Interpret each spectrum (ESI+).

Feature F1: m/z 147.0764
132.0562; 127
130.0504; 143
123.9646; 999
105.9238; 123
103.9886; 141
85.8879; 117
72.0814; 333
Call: The ion is C5H11N2O3+. Much of the strong signal is not assigned to this ion. The spectrum may be mixed. Retention time: 783 s. Collision energy 30.

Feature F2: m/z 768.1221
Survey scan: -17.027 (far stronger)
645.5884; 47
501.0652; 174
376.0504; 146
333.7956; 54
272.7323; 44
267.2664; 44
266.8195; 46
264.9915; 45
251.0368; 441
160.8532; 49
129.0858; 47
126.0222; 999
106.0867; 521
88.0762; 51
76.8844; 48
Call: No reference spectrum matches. Formula: undetermined. By mass alone: 106.0867 C4H12NO2+, 88.0762 C4H10NO+. Retention time: 607 s. Collision energy 30.

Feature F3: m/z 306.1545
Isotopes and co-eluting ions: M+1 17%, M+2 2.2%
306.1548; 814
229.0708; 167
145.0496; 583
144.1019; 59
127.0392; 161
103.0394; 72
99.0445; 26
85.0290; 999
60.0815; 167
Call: Likely the lipid CAR 6:1;O3 (C13H23NO7, [M+H]+). Retention time: 700 s. Collision energy 30.
Assigned peaks: 306.1548: precursor; 229.0708: C10H13O6+; 145.0496: C6H9O4+; 144.1019: C7H14NO2+; 127.0392: C6H7O3+; 103.0394: C4H7O3+; 85.0290: C4H5O2+; 60.0815: C3H10N+

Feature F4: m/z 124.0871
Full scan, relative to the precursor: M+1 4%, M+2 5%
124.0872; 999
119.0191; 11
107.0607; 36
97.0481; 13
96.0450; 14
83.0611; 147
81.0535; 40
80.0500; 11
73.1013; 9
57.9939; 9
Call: Best ion formula, uncertain: C6H10N3+. Retention time: 765 s. Collision energy 30.
Assigned peaks: 124.0872: precursor; 107.0607: C6H7N2+; 83.0611: C4H7N2+; 80.0500: C5H6N+

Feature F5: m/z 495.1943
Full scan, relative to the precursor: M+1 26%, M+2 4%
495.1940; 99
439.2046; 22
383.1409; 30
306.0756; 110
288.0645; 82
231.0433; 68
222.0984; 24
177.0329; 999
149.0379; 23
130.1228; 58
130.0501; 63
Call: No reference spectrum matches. Formula: undetermined. By mass alone: 130.1228 C7H16NO+, 130.0501 C5H8NO3+. Retention time: 752 s. Collision energy 30.

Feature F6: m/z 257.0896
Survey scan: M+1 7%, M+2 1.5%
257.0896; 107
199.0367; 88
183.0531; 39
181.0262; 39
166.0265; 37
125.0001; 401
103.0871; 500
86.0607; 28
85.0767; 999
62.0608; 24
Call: Best ion formula, uncertain: C7H18N2O6P+. Retention time: 656 s. Collision energy 30.
Assigned peaks: 257.0896: precursor; 199.0367: C5H12O6P+; 125.0001: C2H6O4P+; 103.0871: C4H11N2O+; 85.0767: C4H9N2+

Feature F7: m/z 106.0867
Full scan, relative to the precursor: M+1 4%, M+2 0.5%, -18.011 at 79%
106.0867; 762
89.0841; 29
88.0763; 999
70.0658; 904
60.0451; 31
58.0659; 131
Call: [M+H]+ of C4H11NO2; probably Diethanolamine, OCCNCCO or a near isomer. Class: Organonitrogen compounds. Retention time: 688 s. Collision energy 30.
Ranked candidates for C4H11NO2 [M+H]+: 46% Diethanolamine, OCCNCCO; 54% not listed
Assigned peaks: 106.0867: precursor; 88.0763: C4H10NO+; 70.0658: C4H8N+; 58.0659: C3H8N+

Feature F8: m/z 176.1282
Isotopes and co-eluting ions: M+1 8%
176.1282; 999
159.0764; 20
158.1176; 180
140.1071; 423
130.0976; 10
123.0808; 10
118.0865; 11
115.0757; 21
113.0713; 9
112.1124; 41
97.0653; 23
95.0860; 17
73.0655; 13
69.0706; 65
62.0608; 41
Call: [M+H]+ of C8H17NO3, probably 6-(2-hydroxyethylamino)hexanoic acid, O=C(O)CCCCCNCCO. Class: Hydroxy acids and derivatives. Retention time: 689 s. Collision energy 30.
Ranked candidates for C8H17NO3 [M+H]+: 76% 6-(2-hydroxyethylamino)hexanoic acid, O=C(O)CCCCCNCCO; 24% not listed
Assigned peaks: 176.1282: precursor; 158.1176: C8H16NO2+; 140.1071: C8H14NO+; 115.0757: C6H11O2+ (*CCCCCC(=O)O); 112.1124: C7H14N+; 97.0653: C6H9O+; 69.0706: C5H9+; 62.0608: C2H8NO+

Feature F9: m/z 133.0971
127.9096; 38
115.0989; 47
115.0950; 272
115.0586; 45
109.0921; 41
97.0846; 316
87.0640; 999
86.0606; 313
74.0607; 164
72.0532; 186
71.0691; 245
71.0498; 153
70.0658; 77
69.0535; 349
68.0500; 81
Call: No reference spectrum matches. Formula: undetermined. By mass alone: 86.0606 C4H8NO+, 74.0607 C3H8NO+, 71.0498 C4H7O+, 70.0658 C4H8N+. The spectrum may be mixed. Retention time: 617 s. Collision energy 30.

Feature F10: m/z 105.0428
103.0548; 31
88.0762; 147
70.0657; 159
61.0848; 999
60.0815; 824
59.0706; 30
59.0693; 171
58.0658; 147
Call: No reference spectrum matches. Formula: undetermined. The spectrum may be mixed. Retention time: 616 s. Collision energy 30.

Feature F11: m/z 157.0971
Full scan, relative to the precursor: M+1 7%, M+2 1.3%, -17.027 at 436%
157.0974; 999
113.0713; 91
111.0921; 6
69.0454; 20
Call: Likely formula C7H12N2O2 ([M+H]+, ion C7H13N2O2+). Retention time: 549 s. Collision energy 30.
Assigned peaks: 157.0974: precursor; 113.0713: C5H9N2O+; 111.0921: C6H11N2+; 69.0454: C3H5N2+

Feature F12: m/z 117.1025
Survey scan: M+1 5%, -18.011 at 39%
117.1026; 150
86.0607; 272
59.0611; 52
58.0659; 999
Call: Best ion formula, uncertain: C5H13N2O+. Retention time: 545 s. Collision energy 30.
Ranked candidates for C5H12N2O [M+H]+: 22% N,N-dimethyl-2-(methylamino)acetamide, CNCC(=O)N(C)C; 4% 1-amino-3-(methylamino)butan-2-one, CNC(C)C(=O)CN; 74% not listed
Assigned peaks: 117.1026: precursor; 86.0607: C4H8NO+; 59.0611: C2H7N2+; 58.0659: C3H8N+

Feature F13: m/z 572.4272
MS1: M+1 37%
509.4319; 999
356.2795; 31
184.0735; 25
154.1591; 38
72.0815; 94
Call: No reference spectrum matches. Tentative formulas, best first: C30H58N3O7+ (score 0.24, explains 84%). Retention time: 460 s. Collision energy 30.

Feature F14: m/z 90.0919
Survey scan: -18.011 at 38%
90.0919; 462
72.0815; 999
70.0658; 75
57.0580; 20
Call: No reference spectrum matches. Formula: undetermined. Precursor loses H2O to 72.0815. By mass alone: 72.0815 C4H10N+. Retention time: 563 s. Collision energy 30.

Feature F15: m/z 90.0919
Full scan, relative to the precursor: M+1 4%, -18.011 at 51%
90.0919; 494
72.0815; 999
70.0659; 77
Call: Likely formula C4H11NO ([M+H]+, ion C4H12NO+). Retention time: 900 s. Collision energy 30.
Ranked candidates for C4H11NO [M+H]+: 48% Dimethylethanolamine, CN(C)CCO; 4% 2-(ethylamino)ethanol, CCNCCO; 48% not listed
Assigned peaks: 90.0919: precursor; 72.0815: C4H10N+

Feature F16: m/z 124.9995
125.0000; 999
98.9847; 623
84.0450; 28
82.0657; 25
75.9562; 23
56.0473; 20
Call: Likely formula C2H5O4P ([M+H]+, ion C2H6O4P+). A better scan would help confirm this. Retention time: 700 s. Collision energy 30.
Assigned peaks: 125.0000: precursor; 98.9847: H4O4P+

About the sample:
Sample origin: Mus musculus
Instrument: Thermo Q Exactive HF-X Orbitrap
Extract: acetonitrile/methanol/water 4/4/2
Material: Liver
Treatment: fed (control)
Method: HILIC positive mode
Genotype: wild type
Title: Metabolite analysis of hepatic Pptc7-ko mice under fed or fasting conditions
